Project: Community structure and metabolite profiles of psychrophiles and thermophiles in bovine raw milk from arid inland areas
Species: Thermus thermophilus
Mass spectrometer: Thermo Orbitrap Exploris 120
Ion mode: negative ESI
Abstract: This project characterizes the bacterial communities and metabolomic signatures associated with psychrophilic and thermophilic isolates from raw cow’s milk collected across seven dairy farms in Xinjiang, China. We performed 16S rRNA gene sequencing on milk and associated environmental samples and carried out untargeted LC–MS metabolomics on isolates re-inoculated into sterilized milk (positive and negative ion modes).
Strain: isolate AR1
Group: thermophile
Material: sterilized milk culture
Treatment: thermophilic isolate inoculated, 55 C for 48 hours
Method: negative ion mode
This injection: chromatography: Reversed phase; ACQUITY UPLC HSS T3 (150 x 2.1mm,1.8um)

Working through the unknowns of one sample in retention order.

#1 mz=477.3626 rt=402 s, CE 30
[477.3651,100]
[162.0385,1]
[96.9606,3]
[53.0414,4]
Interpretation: Ion formula probably C26H53O5S-.

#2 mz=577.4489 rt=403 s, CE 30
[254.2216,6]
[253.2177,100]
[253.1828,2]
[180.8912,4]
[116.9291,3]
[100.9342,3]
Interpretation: Ion formula probably C35H61O6-.
Structure candidates for C35H62O6 [M-H]-, most likely first: CCCCCCCCCCC=CCCC(O)C(O)CCC=CCCC(O)CCCCCC(O)CC1=CC(C)OC1=O, p=0.14; Neoannonin, CCCCCCCCCCC(O)C1CCC(C2CCC(C(O)CCCCCCCCCCC3=CC(C)OC3=O)O2)O1, p=0.08; none of these, p=0.78

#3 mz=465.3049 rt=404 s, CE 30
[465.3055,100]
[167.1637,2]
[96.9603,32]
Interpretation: Ion C27H45O4S-, likely [M-H]- of C27H46O4S; structure open. This scan alone may not settle the call.
Structure candidates for C27H46O4S [M-H]-, most likely first: cholesterol sulfate, CC(C)CCCC(C)C1CCC2C3CC=C4CC(OS(=O)(=O)O)CCC4(C)C3CCC12C, p=0.36; CC(CCC(C)(C)C)C1CCC2C3CC=C4CC(OS(=O)(=O)O)CCC4(C)C3CCC12C, p=0.08; CC(C)CCCC(C)C1CC2C3CC=C4CC(OS(=O)(=O)O)CCC4(C)C3CCC2(C)C1, p=0.07; CC(C)CCCC(C)C1CCC2C3CC=C4CCCC(OS(=O)(=O)O)C4(C)C3CCC12C, p=0.04; CCCCCCCCC1CCC2C3CC=C4CC(OS(=O)(=O)O)CCC4(C)C3CCC12C, p=0.04; none of these, p=0.41

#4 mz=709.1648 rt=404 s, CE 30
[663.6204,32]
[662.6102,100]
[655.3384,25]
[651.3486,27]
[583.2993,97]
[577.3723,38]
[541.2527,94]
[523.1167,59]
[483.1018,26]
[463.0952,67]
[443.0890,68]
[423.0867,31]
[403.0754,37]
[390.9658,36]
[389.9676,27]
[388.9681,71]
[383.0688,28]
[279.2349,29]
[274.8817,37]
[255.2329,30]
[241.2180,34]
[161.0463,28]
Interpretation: Not annotated.

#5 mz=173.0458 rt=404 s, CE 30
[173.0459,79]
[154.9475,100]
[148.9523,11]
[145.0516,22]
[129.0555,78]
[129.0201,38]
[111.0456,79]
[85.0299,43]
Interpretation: Precursor loses CO to 145.0516, CO2 to 129.0555. Ion C7H9O5-, likely [M-H]- of C7H10O5; structure open.
Structure candidates for C7H10O5 [M-H]-, most likely first: 2-Oxoheptanedioic acid, O=C(O)CCCCC(=O)C(=O)O, p=0.30; C=C(C(=O)O)C(O)CCC(=O)O (in silico), p=0.05; 2-(2-oxoethyl)pentanedioic acid, O=CCC(CCC(=O)O)C(=O)O, p=0.04; O=C(O)CCC1OC(=O)CC1O (in silico), p=0.03; none of these, p=0.58

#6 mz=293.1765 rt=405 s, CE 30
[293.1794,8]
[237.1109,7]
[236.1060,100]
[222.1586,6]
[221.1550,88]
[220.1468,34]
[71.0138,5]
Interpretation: [M-H]- of C17H26O4; a weak lead is CC(C)(C)C1=CC(O)(CCC(=O)O)C=C(C(C)(C)C)C1=O or something close to it.
Structure candidates for C17H26O4 [M-H]-, most likely first: CC(C)(C)C1=CC(O)(CCC(=O)O)C=C(C(C)(C)C)C1=O, p=0.40; 2-(3,5-ditert-butyl-4-hydroxyphenoxy)propanoic acid, CC(Oc1cc(C(C)(C)C)c(O)c(C(C)(C)C)c1)C(=O)O, p=0.10; none of these, p=0.50

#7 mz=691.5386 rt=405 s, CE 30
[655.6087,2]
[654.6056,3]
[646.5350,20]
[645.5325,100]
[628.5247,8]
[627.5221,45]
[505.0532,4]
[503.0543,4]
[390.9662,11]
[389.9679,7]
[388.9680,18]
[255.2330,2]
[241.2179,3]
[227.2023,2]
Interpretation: Reads as inorganic or metal-containing ion.

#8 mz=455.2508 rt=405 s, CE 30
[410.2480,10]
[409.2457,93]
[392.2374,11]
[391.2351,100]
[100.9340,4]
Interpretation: Precursor loses CH2O2 to 409.2457, CH2O2 + H2O to 391.2351.
